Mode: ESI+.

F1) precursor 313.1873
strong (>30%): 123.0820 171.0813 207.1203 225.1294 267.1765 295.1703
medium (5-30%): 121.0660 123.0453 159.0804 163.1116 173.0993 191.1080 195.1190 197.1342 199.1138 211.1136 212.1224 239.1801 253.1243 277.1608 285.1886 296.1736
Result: Fragments with one fitting formula: 123.0820 C8H11O+. tR 6.5 min.

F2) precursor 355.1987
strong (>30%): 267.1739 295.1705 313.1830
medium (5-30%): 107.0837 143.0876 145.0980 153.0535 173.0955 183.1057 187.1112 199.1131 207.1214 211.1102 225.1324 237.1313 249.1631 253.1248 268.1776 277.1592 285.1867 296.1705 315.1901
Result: Ion formula probably C15H31O9+. Possibly formed in the source. tR 6.7 min.

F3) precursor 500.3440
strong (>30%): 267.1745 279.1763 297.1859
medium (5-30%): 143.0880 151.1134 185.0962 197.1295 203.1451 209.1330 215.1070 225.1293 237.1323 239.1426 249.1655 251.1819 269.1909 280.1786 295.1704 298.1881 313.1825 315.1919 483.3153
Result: Tentative formulas, best first: C29H46N3O4+, score 0.33. Neutral losses: NH3 to 483.3153. tR 7.2 min.

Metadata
Organism: Euphorbia myrsinites
Instrument: Maxis II q-TOF
Preparation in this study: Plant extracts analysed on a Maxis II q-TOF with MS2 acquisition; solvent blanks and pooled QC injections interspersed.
This injection: material: stem
Study: Various plant parts
Repository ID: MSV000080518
